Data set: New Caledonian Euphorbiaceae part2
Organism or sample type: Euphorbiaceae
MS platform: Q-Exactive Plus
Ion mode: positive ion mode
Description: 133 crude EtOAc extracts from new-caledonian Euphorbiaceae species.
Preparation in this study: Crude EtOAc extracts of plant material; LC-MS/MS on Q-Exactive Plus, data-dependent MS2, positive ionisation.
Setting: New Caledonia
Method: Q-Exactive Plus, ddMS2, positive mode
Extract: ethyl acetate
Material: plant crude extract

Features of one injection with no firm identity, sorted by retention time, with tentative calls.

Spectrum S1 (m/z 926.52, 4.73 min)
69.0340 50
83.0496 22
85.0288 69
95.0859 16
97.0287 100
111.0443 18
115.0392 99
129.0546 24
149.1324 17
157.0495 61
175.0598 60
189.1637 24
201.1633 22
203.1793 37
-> [M+H]+ of C48H76O17; a weak lead is CC(=O)OC1C(O)COC(OC2C(O)C(C)OC(OC3C(OC4CCC5(C)C(CCC6(C)C5CC=C5C7CC(C)(C)CCC7(C(=O)O)CCC56C)C4(C)CO)OCC(O)C3O)C2O)C1O or something close to it. What was isolated is the M+1 isotope of that ion. (p = 0.51)

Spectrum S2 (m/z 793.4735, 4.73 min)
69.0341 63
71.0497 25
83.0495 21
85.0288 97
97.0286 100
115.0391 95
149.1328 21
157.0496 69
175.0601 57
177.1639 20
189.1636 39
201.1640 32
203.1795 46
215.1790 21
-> Fragments with one fitting formula: 157.0496 C7H9O4+, 149.1328 C11H17+, 115.0391 C5H7O3+, 97.0286 C5H5O2+, 85.0288 C4H5O2+, 83.0495 C5H7O+, 71.0497 C4H7O+, 69.0341 C4H5O+. No confident formula. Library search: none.

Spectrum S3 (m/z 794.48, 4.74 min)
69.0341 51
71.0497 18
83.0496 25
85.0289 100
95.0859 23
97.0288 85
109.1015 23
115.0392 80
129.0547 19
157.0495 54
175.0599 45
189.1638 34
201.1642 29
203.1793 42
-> Fragments with one fitting formula: 129.0547 C6H9O3+, 115.0392 C5H7O3+, 109.1015 C8H13+, 97.0288 C5H5O2+, 95.0859 C7H11+, 85.0289 C4H5O2+, 83.0496 C5H7O+, 71.0497 C4H7O+, 69.0341 C4H5O+. No confident formula. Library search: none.

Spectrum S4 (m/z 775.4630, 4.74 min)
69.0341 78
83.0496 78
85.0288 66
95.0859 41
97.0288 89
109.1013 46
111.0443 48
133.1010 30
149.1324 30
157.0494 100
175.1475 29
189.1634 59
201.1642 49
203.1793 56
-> Fragments with one fitting formula: 149.1324 C11H17+, 133.1010 C10H13+, 111.0443 C6H7O2+, 109.1013 C8H13+, 97.0288 C5H5O2+, 95.0859 C7H11+, 85.0288 C4H5O2+, 83.0496 C5H7O+, 69.0341 C4H5O+. No confident formula. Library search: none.

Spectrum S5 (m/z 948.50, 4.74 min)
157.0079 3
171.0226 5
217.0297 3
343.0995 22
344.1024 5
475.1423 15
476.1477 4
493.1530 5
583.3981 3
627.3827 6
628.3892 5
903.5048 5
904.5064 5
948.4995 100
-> [M+Na]+ of C48H76O17; a weak lead is CC(=O)OC1COC(OC2C(O)C(C)OC(OC3C(OC4CCC5(C)C(CCC6(C)C5CC=C5C7CC(C)(C)CCC7(C(=O)O)CCC56C)C4(C)CO)OCC(O)C3O)C2O)C(O)C1O or something close to it. Likely class: Prenol lipids. What was isolated is the M+1 isotope of that ion. (p = 0.52)

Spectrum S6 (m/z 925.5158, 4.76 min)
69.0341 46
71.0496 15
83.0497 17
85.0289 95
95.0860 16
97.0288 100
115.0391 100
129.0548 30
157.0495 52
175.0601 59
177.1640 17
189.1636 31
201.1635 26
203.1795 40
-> Fragments with one fitting formula: 157.0495 C7H9O4+, 129.0548 C6H9O3+, 115.0391 C5H7O3+, 97.0288 C5H5O2+, 95.0860 C7H11+, 85.0289 C4H5O2+, 83.0497 C5H7O+, 71.0496 C4H7O+, 69.0341 C4H5O+. No confident formula. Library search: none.

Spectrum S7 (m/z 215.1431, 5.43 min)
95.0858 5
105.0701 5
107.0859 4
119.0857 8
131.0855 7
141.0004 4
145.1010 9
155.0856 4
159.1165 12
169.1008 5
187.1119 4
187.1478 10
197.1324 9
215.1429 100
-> Fragments with one fitting formula: 155.0856 C12H11+, 145.1010 C11H13+, 131.0855 C10H11+, 119.0857 C9H11+, 107.0859 C8H11+, 105.0701 C8H9+, 95.0858 C7H11+. No confident formula. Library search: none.

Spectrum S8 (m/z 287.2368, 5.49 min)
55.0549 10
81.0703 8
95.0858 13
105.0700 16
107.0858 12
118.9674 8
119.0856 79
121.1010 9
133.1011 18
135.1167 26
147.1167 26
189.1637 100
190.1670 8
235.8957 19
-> Fragments with one fitting formula: 147.1167 C11H15+, 135.1167 C10H15+, 133.1011 C10H13+, 121.1010 C9H13+, 119.0856 C9H11+, 107.0858 C8H11+, 105.0700 C8H9+, 95.0858 C7H11+, 81.0703 C6H9+. No confident formula. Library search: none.
